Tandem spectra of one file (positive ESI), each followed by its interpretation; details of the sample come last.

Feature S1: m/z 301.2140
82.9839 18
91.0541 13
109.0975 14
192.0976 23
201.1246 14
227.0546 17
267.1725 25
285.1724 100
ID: Ion formula probably C18H30NaO2+. A better scan would help confirm this. Much of the strong signal is not assigned to this ion. tR 464 s.

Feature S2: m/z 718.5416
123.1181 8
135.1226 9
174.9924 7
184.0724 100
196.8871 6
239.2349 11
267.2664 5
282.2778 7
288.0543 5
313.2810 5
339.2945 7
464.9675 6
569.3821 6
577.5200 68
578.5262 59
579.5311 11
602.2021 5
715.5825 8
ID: Ion formula C39H77NO8P+; adduct and structure open. Likely class: Glycerophospholipids. A better scan would help confirm this. tR 509 s.
Assigned peaks: 184.0724: C5H15NO4P+ | 282.2778: C18H36NO+ | 577.5200: C37H69O4+ | 578.5262: C33H73NO4P+

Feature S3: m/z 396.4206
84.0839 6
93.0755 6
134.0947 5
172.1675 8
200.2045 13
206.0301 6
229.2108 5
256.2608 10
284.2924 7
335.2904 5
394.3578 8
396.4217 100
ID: Ion formula C26H54NO+; adduct and structure open. A better scan would help confirm this. tR 615 s.

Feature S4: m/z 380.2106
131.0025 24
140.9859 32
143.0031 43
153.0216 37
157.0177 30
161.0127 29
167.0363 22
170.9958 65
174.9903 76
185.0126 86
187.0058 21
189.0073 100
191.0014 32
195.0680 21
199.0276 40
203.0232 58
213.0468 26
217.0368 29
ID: Reads as metal adduct ion. tR 514 s.

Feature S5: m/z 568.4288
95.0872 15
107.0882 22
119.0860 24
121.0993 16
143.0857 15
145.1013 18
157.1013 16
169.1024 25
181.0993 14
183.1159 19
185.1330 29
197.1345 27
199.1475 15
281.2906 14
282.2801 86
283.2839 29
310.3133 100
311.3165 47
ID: Fragments with one fitting formula: 157.1013 C12H13+, 145.1013 C11H13+, 143.0857 C11H11+, 119.0860 C9H11+. tR 551 s.

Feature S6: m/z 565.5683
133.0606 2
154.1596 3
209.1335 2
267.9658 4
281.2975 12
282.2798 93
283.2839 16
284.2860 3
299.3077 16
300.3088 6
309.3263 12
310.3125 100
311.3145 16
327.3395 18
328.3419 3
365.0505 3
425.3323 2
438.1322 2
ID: Ion formula C36H73N2O2+; adduct and structure open. A better scan would help confirm this. tR 581 s.

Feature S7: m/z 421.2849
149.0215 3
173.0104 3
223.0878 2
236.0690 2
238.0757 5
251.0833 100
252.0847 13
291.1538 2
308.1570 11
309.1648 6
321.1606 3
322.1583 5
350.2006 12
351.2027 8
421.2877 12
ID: Ion formula probably C27H37N2O2+. A better scan would help confirm this. tR 581 s.

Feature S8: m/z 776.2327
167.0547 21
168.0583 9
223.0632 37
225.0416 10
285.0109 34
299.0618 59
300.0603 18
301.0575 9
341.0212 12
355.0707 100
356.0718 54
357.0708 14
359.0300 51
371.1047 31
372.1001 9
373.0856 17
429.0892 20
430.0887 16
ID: Reads as siloxane background ion. tR 597 s.

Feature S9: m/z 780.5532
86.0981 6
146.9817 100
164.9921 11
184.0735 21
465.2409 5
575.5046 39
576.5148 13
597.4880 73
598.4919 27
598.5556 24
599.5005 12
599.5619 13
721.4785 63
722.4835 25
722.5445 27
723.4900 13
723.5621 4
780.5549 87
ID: A weak lead: PC 34:2, C42H80NO8P, [M+Na]+. tR 512 s.
Assigned peaks: 146.9817: C2H5NaO4P+ | 164.9921: C2H7NaO5P+ | 575.5046: C37H67O4+ | 576.5148: C40H66NO+ | 597.4880: C39H65O4+ | 721.4785: C39H71NaO8P+ | 723.4900: C39H73NaO8P+ | 780.5549: C42H80NNaO8P+ (precursor)

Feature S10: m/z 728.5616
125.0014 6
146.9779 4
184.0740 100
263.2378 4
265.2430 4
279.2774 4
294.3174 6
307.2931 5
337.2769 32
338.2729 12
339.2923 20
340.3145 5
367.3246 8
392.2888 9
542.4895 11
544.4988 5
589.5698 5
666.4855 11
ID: Ion formula probably C41H79NO7P+. A better scan would help confirm this. tR 532 s.
Assigned peaks: 184.0740: C5H15NO4P+ | 263.2378: C18H31O+ | 337.2769: C24H35N+• | 339.2923: C24H37N+• | 666.4855: C38H69NO6P+

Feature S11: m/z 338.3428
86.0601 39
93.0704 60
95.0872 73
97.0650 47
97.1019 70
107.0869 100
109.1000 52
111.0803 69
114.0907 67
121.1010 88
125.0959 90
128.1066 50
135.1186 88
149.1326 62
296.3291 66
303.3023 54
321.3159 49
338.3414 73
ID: Ion formula probably C22H44NO+. tR 554 s.
Assigned peaks: 86.0601: C4H8NO+ | 93.0704: C7H9+ | 97.0650: C6H9O+ | 97.1019: C7H13+ | 109.1000: C8H13+ | 111.0803: C7H11O+ | 114.0907: C6H12NO+ | 121.1010: C9H13+ | 125.0959: C8H13O+ | 128.1066: C7H14NO+ | 149.1326: C11H17+ | 321.3159: C22H41O+ | 338.3414: C22H44NO+ (precursor)

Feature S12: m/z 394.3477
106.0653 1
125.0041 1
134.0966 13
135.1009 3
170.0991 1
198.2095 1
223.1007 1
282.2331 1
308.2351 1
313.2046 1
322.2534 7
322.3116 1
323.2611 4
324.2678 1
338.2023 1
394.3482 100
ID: Tentatively DODPA, CC(C)(C)CC(C)(C)c1ccc(Nc2ccc(C(C)(C)CC(C)(C)C)cc2)cc1 (C28H43N, [M+H]+). tR 596 s.
Ranked candidates for C28H43N [M+H]+: 0.69 DODPA, CC(C)(C)CC(C)(C)c1ccc(Nc2ccc(C(C)(C)CC(C)(C)C)cc2)cc1 | 0.12 CCCCCC(C)(C)c1ccc(Nc2ccc(C(C)(C)CCCCC)cc2)cc1 | 0.04 CCC(C)(C)C(C)(C)c1ccc(Nc2ccc(C(C)(C)C(C)(C)CC)cc2)cc1 | 0.15 not listed
Assigned peaks: 106.0653: C7H8N+ | 134.0966: C9H12N+ | 322.2534: C23H32N+ | 323.2611: C23H33N+• | 324.2678: C23H34N+ | 394.3482: C28H44N+ (precursor)

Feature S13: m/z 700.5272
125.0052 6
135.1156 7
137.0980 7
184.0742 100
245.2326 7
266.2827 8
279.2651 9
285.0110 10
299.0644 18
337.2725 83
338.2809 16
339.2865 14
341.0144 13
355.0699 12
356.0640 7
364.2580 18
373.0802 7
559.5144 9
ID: Ion formula C39H75NO7P+; adduct and structure open. A better scan would help confirm this. tR 580 s.

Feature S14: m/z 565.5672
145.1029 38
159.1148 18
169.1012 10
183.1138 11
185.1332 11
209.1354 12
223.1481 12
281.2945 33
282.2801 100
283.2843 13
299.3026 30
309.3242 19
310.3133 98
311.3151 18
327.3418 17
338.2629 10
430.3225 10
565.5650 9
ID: Ion formula probably C36H73N2O2+. tR 549 s.

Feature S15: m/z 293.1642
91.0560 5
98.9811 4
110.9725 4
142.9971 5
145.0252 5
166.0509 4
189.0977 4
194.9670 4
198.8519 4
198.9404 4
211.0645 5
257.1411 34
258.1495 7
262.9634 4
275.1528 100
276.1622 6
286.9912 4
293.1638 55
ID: Losses from the precursor: H2O to 275.1528. tR 419 s.

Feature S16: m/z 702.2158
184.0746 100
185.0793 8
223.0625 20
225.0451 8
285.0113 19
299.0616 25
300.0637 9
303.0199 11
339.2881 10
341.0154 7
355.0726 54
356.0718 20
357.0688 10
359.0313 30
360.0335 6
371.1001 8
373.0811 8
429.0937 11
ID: Reads as siloxane background ion. tR 573 s.

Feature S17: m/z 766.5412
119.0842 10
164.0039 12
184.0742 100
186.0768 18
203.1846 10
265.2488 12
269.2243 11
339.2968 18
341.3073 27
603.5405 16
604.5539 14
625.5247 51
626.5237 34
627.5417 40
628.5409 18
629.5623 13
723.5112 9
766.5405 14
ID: Ion formula probably C43H77NO8P+. tR 538 s.

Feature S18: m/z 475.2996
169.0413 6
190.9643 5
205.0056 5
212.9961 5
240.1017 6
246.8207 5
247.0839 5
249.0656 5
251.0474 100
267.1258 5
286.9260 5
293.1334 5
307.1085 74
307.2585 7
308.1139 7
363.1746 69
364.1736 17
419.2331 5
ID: Tentatively bis(2,4-ditert-butylphenyl) hydrogen phosphate, CC(C)(C)c1ccc(OP(=O)(O)Oc2ccc(C(C)(C)C)cc2C(C)(C)C)c(C(C)(C)C)c1 (C28H43O4P, [M+H]+). A better scan would help confirm this. tR 495 s.
Ranked candidates for C28H43O4P [M+H]+: 0.51 bis(2,4-ditert-butylphenyl) hydrogen phosphate, CC(C)(C)c1ccc(OP(=O)(O)Oc2ccc(C(C)(C)C)cc2C(C)(C)C)c(C(C)(C)C)c1 | 0.49 not listed
Assigned peaks: 205.0056: C10H6O3P+ | 251.0474: C12H12O4P+ | 307.1085: C16H20O4P+ | 419.2331: C24H36O4P+

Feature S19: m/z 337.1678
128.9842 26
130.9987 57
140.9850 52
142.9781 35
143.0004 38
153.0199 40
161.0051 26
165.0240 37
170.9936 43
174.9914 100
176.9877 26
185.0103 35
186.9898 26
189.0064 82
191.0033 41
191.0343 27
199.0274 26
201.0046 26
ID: Reads as metal adduct ion. tR 484 s.

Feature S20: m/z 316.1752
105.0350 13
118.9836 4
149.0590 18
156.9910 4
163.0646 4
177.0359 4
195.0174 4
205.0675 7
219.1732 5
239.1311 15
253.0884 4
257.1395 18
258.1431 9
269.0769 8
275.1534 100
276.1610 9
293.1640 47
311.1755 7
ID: Ion formula probably C15H26NO6+. The call may need more than this one scan. Much of the strong signal is not assigned to this ion. tR 416 s.

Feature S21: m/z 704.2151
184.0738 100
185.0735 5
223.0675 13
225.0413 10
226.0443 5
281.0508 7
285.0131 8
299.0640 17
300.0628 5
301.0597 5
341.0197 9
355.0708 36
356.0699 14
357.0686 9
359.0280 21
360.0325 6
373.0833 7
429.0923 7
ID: Reads as siloxane background ion. tR 573 s.

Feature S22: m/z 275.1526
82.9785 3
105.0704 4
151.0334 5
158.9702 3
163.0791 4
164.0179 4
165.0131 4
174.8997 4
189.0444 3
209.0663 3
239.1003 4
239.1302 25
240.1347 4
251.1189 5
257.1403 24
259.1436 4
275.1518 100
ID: Losses from the precursor: 2 H2O to 239.1302. Fragments with one fitting formula: 105.0704 C8H9+. tR 419 s.

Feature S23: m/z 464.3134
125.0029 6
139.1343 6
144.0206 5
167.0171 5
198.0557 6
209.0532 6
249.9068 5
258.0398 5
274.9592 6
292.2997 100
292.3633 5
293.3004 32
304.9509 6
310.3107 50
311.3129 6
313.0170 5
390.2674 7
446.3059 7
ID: A weak lead: LPE O-18:2, C23H46NO6P, [M+H]+. A better scan would help confirm this. tR 409 s.
Assigned peaks: 292.2997: C20H38N+ | 310.3107: C20H40NO+

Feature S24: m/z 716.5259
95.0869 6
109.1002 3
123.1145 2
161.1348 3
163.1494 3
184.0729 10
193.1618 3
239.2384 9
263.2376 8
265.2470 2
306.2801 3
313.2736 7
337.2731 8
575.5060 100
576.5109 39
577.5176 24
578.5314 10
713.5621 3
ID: Ion formula C39H75NO8P+; adduct and structure open. tR 547 s.

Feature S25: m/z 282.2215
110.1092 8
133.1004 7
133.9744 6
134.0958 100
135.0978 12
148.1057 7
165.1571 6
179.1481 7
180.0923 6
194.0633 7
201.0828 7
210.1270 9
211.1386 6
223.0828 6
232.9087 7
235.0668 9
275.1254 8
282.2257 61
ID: Formula candidates: C20H28N+ (35% of fragment height). The first would be C20H27N as [M+H]+. If C20H28N+: assigned ions: 210.1270 C15H16N+, 134.0958 C9H12N+, 133.1004 C10H13+. tR 502 s.

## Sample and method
Organism or sample type: Homo sapiens
Instrument: maXis
Sample: method: positive ESI, C18 RP-UPLC, maXis Impact, 5 uL injection; material: breast milk; extract: methanol-water (4:1); clinical group: healthy
Keywords: breast milk, GNPS, SEED CMI
MassIVE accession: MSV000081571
